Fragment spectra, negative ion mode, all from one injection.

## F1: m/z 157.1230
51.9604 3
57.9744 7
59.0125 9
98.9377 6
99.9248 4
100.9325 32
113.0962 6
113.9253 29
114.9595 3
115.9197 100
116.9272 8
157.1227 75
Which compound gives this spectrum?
Ion formula probably C9H17O2-. Much of the strong signal is not assigned to this ion. The spectrum may be mixed. Eluted at 7.0 min. Collision energy 24.

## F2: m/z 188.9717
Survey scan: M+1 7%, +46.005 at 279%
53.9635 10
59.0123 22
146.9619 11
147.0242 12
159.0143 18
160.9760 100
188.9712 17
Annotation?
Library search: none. Formula: undetermined. Neutral losses: CO to 160.9760, C2H2O to 146.9619. Eluted at 7.0 min. Collision energy 24.

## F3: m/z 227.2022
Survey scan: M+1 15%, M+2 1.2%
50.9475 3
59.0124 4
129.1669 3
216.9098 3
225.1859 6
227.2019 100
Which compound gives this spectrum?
Ion formula probably C14H27O2-. Eluted at 7.2 min. Collision energy 24.

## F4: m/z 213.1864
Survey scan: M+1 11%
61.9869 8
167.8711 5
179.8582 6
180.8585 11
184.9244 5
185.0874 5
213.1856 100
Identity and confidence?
Ion formula probably C13H25O2-. Eluted at 7.0 min. Collision energy 24.

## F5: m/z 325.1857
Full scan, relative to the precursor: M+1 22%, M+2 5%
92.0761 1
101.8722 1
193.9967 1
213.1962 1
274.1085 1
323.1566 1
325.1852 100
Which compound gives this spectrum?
Ion formula probably C18H29O3S-. A better scan would help confirm this. Eluted at 7.1 min. Collision energy 24.

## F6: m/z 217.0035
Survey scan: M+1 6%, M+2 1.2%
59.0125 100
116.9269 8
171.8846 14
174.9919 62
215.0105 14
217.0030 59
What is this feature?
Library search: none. Tentative formulas, best first: C5H5N4O4S- (score 0.64, explains 63%); C4H11O6P2- (score 0.33, explains 63%). Top candidate: [M-H]- of C5H6N4O4S. Neutral losses: C2H2O to 174.9919. Eluted at 7.1 min. Collision energy 24.

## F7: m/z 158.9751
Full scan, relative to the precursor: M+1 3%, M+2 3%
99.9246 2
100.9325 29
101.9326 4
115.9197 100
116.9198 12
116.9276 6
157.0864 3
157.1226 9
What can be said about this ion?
Reads as inorganic or metal-containing ion. Eluted at 7.2 min. Collision energy 24.

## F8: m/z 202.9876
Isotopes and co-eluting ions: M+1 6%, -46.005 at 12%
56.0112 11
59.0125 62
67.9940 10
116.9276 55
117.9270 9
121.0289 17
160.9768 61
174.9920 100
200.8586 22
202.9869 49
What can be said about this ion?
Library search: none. Tentative formulas, best first: C3H9O6P2- (score 0.54, explains 56%). Neutral losses: CO to 174.9920, C2H2O to 160.9768. Eluted at 7.1 min. Collision energy 24.

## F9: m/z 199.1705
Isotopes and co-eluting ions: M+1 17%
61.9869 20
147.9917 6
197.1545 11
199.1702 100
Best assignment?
Ion formula probably C12H23O2-. Eluted at 7.2 min. Collision energy 24.

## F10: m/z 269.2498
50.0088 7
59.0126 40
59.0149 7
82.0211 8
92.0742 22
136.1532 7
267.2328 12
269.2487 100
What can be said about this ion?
Composition C17H33O2-; not identified further. The spectrum may be mixed. Eluted at 7.1 min. Collision energy 24.

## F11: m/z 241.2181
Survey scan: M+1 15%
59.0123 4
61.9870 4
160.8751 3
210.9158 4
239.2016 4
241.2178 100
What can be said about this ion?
Ion formula probably C15H29O2-. Eluted at 7.2 min. Collision energy 24.

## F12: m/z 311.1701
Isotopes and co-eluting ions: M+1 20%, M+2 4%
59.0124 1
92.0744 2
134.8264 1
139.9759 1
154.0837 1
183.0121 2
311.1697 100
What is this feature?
Ion formula probably C17H27O3S-. A better scan would help confirm this. Eluted at 7.0 min. Collision energy 24.

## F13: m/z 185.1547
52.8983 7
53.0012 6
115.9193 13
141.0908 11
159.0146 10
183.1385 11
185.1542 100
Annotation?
C11H21O2-; most likely C11H22O2 as [M-H]-. No structure assigned. The spectrum may be mixed. Eluted at 7.0 min. Collision energy 24.

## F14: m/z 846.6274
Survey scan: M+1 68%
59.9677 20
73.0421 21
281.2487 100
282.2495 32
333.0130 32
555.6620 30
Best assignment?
Ion formula probably C46H89NO10P-. A better scan would help confirm this. Eluted at 7.1 min. Collision energy 24.

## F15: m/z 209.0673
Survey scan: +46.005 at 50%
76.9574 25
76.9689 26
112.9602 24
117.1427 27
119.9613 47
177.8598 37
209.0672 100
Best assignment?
Reads as inorganic or metal-containing ion. A better scan would help confirm this. Eluted at 7.2 min. Collision energy 24.

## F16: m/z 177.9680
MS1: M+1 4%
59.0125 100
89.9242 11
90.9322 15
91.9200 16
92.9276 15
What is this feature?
Reads as inorganic or metal-containing ion. Eluted at 7.0 min. Collision energy 24.

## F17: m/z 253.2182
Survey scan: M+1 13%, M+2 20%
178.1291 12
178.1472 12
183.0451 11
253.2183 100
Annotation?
Ion formula probably C16H29O2-. A better scan would help confirm this. Eluted at 7.2 min. Collision energy 24.

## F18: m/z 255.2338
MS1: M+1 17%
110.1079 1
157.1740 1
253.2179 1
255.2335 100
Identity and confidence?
Ion formula probably C16H31O2-. Eluted at 7.0 min. Collision energy 24.

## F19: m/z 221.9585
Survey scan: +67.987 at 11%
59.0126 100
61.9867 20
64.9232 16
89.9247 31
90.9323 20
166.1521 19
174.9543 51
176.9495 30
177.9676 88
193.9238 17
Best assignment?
Reads as inorganic or metal-containing ion. Eluted at 7.2 min. Collision energy 24.

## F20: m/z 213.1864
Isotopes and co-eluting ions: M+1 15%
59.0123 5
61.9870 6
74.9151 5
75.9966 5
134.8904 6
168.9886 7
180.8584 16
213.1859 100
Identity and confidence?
Ion formula probably C13H25O2-. Eluted at 7.2 min. Collision energy 24.

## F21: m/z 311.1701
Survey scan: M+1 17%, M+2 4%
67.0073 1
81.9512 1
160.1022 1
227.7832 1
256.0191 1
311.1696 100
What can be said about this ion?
Ion formula probably C17H27O3S-. A better scan would help confirm this. Eluted at 7.2 min. Collision energy 24.

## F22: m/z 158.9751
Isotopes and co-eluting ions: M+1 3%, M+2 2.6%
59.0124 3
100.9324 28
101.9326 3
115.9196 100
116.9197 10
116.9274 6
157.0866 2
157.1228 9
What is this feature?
Reads as inorganic or metal-containing ion. Eluted at 7.1 min. Collision energy 24.

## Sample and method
Organism or sample type: Homo sapiens
MS platform: Thermo Q Exactive Orbitrap
Strain: K562
Genotype: IFITM3 overexpression
Material: cultured cells
Sample metadata: chromatography: Reversed phase; ACQUITY UPLC HSS T3 (150 x 2.1mm,1.8um); group: K562 Oe-IFITM3
Data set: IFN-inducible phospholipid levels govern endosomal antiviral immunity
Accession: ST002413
